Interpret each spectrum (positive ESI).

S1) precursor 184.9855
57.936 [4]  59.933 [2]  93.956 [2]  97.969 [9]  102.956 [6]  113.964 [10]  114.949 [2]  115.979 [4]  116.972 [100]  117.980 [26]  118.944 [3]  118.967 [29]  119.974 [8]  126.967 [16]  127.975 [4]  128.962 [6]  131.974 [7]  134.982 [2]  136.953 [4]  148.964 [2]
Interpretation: Likely inorganic or metal-containing ion. (p = 0.80). It comes off at 13.2 min.

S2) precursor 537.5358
281.296 [15] [C18H37N2+]  282.280 [100] [C18H36NO+]  283.283 [21]  284.287 [2]  299.306 [23] [C18H39N2O+]  300.309 [5]  537.535 [5] [C34H69N2O2+ precursor]
Interpretation: Tentatively N-[2-(hexadecanoylamino)ethyl]hexadecanamide, CCCCCCCCCCCCCCCC(=O)NCCNC(=O)CCCCCCCCCCCCCCC or a related isomer (C34H68N2O2, [M+H]+). Class: Fatty Acyls. (p = 0.68). It comes off at 12.0 min.
Candidates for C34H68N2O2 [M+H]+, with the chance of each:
N-[2-(hexadecanoylamino)ethyl]hexadecanamide, CCCCCCCCCCCCCCCC(=O)NCCNC(=O)CCCCCCCCCCCCCCC: 68%
not listed: 32%

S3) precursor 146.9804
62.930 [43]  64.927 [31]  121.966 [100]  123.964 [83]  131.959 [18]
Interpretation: Likely inorganic or metal-containing ion. (p = 0.80). It comes off at 13.2 min.

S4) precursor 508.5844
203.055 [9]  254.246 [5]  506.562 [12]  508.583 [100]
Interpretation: Tentative composition C35H74N+. This scan alone may not settle the call. It comes off at 11.3 min.

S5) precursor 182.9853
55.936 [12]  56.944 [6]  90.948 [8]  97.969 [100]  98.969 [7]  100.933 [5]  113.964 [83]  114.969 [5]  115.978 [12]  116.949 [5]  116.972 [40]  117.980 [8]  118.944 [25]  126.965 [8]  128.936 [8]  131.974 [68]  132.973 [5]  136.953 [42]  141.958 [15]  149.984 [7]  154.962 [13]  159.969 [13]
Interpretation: Likely inorganic or metal-containing ion. (p = 0.80). It comes off at 13.4 min.

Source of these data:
Instrument: maXis
Sample metadata: method: C18 RP-UHPLC positive maXis; run type: blank
Dataset: GFOP - Food - Plate16 fruit/veg
Tags: Global FoodOmics, GFOP, food, fruit, vegetable, metabolome
